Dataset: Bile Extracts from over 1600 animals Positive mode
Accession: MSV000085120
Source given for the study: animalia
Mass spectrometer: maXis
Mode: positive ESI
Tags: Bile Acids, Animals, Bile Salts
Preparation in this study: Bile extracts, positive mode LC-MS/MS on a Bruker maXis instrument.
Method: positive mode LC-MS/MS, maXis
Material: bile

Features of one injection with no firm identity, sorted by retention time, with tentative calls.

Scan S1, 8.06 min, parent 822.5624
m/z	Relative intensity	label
146.9799	25
184.0716	100
185.0745	11
421.2311	24
422.2343	8
637.4745	34
638.4832	14
639.4935	56
640.4991	20
761.4725	14
762.4775	8
763.4910	15	C43H72O9P+
764.4944	10
820.5472	8
Interpretation: A weak lead: PC 38:6;O, C46H80NO9P, [M+H]+.

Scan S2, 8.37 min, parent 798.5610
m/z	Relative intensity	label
146.9804	6
184.0715	100
185.0755	10
186.0757	3
613.4785	2
615.4932	18	C39H67O5+
616.4965	7
617.4576	2
739.4902	13	C41H72O9P+
740.4911	6
741.4955	2
782.5698	2
798.5615	8	C44H81NO9P+ (precursor)
Interpretation: Tentative composition C44H81NO9P+. This scan alone may not settle the call.

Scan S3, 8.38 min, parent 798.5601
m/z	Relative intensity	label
146.9801	8
184.0715	100
185.0745	8
613.4818	3
615.4929	24	C39H67O5+
616.4993	10
739.4872	14	C41H72O9P+
740.4885	6
741.4888	2
782.5655	2
798.5579	9
Interpretation: Tentative composition C44H81NO9P+. This scan alone may not settle the call.

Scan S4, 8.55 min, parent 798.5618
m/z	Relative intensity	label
146.9798	7
184.0715	100
185.0737	5
613.4798	17
614.4785	10
615.4892	13
616.4929	4
617.4582	5
737.4719	11
738.4774	6
739.4883	10	C41H72O9P+
740.4838	3
796.5402	4
798.5626	6	C44H81NO9P+ (precursor)
Interpretation: Likely the lipid PC 36:4;O (C44H80NO9P, [M+H]+).

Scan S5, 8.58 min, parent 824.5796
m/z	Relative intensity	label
146.9805	22
184.0721	100
185.0766	16
421.2331	16
422.2337	13
639.4913	20
640.5018	9
641.5037	29
642.5178	10
643.4727	10
763.4950	10
765.5051	18	C43H74O9P+
766.5156	6
824.5746	14	C46H83NO9P+ (precursor)
Interpretation: Tentative composition C46H83NO9P+. This scan alone may not settle the call.

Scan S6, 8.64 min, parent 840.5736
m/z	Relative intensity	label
146.9801	87
184.0718	100
304.0900	36
388.1810	22
528.3458	24
569.4169	45
639.4973	32
657.5032	55
658.5136	25
693.4105	65
752.4849	54	C41H71NO9P+
753.4869	27
781.5038	24
840.5714	41	C46H83NO10P+ (precursor)
Interpretation: Tentatively CCCCCC=CCC(O)C(O)CCCCCCCC(=O)OCC(COP(=O)([O-])OCC[N+](C)(C)C)OC(=O)CCCCCCCCc1oc(CCCCC)c(C)c1C or a related isomer (C46H84NO11P, [M+H-H2O]+).

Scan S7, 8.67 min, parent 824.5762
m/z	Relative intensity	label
146.9800	38	C2H5NaO4P+
184.0725	100
185.0747	16
305.9824	18
421.2298	20
422.2349	26
639.4954	24
641.5135	89
642.5130	42
643.4691	15
763.4874	15
765.5006	73	C41H75NaO9P+
766.5079	26
824.5754	39	C44H84NNaO9P+ (precursor)
Interpretation: Tentative composition C44H84NNaO9P+.

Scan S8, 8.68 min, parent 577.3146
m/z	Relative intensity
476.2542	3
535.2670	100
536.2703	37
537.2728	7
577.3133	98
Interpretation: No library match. Ranked ion formulas (unconfirmed): C35H45O7+ (score 0.22, explains 83%). Precursor loses C3H6 to 535.2670.

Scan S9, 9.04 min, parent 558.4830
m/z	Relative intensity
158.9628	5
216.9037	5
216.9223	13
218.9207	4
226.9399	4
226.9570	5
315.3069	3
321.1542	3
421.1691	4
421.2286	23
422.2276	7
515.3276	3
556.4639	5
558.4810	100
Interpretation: Tentative composition C36H64NO3+. This scan alone may not settle the call.

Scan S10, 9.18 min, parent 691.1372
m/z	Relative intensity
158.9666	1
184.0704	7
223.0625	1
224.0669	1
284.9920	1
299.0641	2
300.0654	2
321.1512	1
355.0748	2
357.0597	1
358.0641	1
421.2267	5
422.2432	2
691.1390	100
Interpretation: Reads as inorganic or metal-containing ion. This scan alone may not settle the call.

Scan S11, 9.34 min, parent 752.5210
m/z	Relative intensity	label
146.9800	19
184.0717	100
547.4731	5
548.4750	2
569.4526	12
570.4581	5
693.4499	7	C39H66O8P+
694.4493	3
752.5175	7	C42H75NO8P+ (precursor)
Interpretation: A weak lead: PC 34:5, C42H74NO8P, [M+H]+.

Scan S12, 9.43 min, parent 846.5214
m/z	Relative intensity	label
146.9803	100	C2H5NaO4P+
184.0673	10
301.1414	10
573.4846	19
574.4989	11
595.4689	72
596.4706	32
597.4825	9
719.4586	68
720.4664	22
721.4708	11
778.5377	99
779.5353	50
780.5359	12
Interpretation: Tentative composition C45H78NNaO10P+. Another ion of the same compound would help confirm this.

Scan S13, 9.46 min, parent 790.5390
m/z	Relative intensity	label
146.9809	60
184.0721	100
421.2414	12
607.4205	26
607.4703	76
608.4798	22
666.4763	27	C38H69NO6P+
725.5501	58
726.5675	27
731.4582	64	C42H68O8P+
732.4673	31
743.4609	13
778.5433	20
790.5384	90	C45H77NO8P+ (precursor)
Interpretation: Tentative composition C45H77NO8P+.

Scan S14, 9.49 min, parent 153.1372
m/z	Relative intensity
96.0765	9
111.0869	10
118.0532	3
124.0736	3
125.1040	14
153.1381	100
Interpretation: Composition C9H17N2+; not identified further. This scan alone may not settle the call.

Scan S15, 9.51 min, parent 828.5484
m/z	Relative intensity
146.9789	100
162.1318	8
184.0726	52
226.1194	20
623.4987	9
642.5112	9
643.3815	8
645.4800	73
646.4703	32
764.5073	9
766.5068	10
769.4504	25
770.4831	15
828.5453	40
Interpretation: Tentative composition C46H80NNaO8P+.

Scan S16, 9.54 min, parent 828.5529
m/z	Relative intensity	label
146.9808	100	C2H5NaO4P+
184.0625	42
226.1140	14
623.4881	18
624.5043	22
641.5198	15
642.4990	14
645.4767	70
646.4791	51
647.4955	11
765.4954	13
769.4864	29
770.4871	17
828.5521	43	C46H80NNaO8P+ (precursor)
Interpretation: Composition C46H80NNaO8P+; not identified further. Likely class: Glycerophospholipids. This scan alone may not settle the call.

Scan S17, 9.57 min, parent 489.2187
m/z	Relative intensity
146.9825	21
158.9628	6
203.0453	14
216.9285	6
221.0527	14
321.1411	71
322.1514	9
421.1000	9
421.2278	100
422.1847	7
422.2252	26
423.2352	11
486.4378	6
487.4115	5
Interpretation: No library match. Ranked ion formulas (unconfirmed): C21H39NaO9P+ (score 0.12, explains 78%).

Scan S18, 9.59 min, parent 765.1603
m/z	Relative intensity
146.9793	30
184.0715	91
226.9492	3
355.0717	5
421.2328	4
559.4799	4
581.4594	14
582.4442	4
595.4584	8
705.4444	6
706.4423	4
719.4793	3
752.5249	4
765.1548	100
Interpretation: Reads as siloxane background ion. This scan alone may not settle the call.

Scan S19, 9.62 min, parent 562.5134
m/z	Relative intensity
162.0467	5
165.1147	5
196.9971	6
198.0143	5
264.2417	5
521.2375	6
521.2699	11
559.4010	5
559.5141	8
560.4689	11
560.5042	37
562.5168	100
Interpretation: Tentative composition C36H68NO3+. This scan alone may not settle the call.

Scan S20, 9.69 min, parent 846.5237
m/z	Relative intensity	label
146.9800	83	C2H5NaO4P+
164.9931	6
465.2414	6
573.4909	23
574.4968	9
595.4689	77
596.4723	36
597.4805	7
719.4576	64
720.4638	37
721.4597	6
778.5338	100
779.5363	54
780.5519	16
Interpretation: Tentative composition C45H78NNaO10P+. Another ion of the same compound would help confirm this.

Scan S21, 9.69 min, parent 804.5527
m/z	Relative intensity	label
146.9801	100	C2H5NaO4P+
184.0706	67
313.2719	9	C19H37O3+
597.4900	10
599.5034	16
619.4692	45
620.4688	18
621.4825	51
622.4876	20
743.4633	20
745.4722	23	C41H71NaO8P+
746.4732	9
802.5287	13
804.5502	27	C44H80NNaO8P+ (precursor)
Interpretation: A weak lead: PC 36:4, C44H80NO8P, [M+Na]+.

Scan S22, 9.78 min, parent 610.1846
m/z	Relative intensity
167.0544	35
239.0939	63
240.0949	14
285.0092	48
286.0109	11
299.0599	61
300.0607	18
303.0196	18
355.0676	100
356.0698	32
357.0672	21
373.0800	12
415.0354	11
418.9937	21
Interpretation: Reads as siloxane background ion.

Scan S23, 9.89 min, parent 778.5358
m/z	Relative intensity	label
146.9803	100	C2H5NaO4P+
147.9864	3
164.9906	4	C2H7NaO5P+
184.0723	45
463.2241	4
573.4886	32
574.4918	13
595.4680	73
596.4706	30
597.4784	6
719.4611	50	C39H69NaO8P+
720.4673	20
721.4742	5	C39H71NaO8P+
778.5350	47	C42H78NNaO8P+ (precursor)
Interpretation: Likely formula C42H78NO8P ([M+Na]+, ion C42H78NNaO8P+). Likely class: Glycerophospholipids.

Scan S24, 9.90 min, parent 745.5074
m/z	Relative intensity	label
146.9806	8
184.0712	100
185.0788	4	C9H13O4+
204.0345	3
321.1458	17
421.2307	52
422.2169	8
495.2733	3
616.4846	7
685.3631	6
685.4344	33	C37H66O9P+
686.4429	17
687.4347	6	C35H64N2O9P+
743.5383	3
Interpretation: Tentative composition C39H74N2O9P+. This scan alone may not settle the call.

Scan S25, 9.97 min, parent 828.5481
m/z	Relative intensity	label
146.9797	92	C2H5NaO4P+
184.0695	16
623.4993	13
624.4978	9
643.5197	7
645.3605	7
645.4861	100
646.4886	54
647.4794	16
769.3914	10
769.4759	45	C43H71NaO8P+
770.4883	19
771.4816	11
828.5498	42	C46H80NNaO8P+ (precursor)
Interpretation: Composition C46H80NNaO8P+; not identified further. Likely class: Glycerophospholipids.

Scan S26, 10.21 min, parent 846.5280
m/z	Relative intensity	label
146.9809	75	C2H5NaO4P+
164.9923	4
573.4944	25
574.4982	11
595.4705	65
596.4740	28
597.4740	5
719.4642	64
720.4688	31
721.4717	5
778.3816	4
778.5396	100
779.5392	45
780.5457	11
Interpretation: Tentative composition C45H78NNaO10P+. Another ion of the same compound would help confirm this.

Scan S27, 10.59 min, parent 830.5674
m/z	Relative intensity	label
146.9802	100	C2H5NaO4P+
184.0725	34
623.4954	14
625.5114	12
645.4846	77
646.4885	36
647.4986	65
648.5091	32
769.4781	29
770.4811	18
771.4973	36
772.4955	18
828.5522	27
830.5660	35	C46H82NNaO8P+ (precursor)
Interpretation: Likely the lipid PC 38:5 (C46H82NO8P, [M+Na]+).

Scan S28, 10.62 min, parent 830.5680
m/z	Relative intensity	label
146.9796	100	C2H5NaO4P+
184.0729	25
623.5091	11
625.5208	12
645.4848	56
646.4901	32
647.4991	73
648.5095	29
769.4793	30
770.4830	15
771.4917	34	C43H73NaO8P+
772.5007	16
828.5636	25
830.5718	34
Interpretation: Likely the lipid PC 38:5 (C46H82NO8P, [M+Na]+).

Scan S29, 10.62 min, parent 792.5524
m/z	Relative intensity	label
146.9807	86
184.0719	100
587.5073	11
595.4726	24
609.4899	26
610.4882	9	C36H69NO4P+
621.4859	30
622.4838	13
719.4709	15
733.4743	12	C42H70O8P+
745.4865	22
778.5399	16
779.5298	9
792.5599	15
Interpretation: Likely formula C45H78NO8P ([M+H]+, ion C45H79NO8P+). Likely class: Glycerophospholipids.
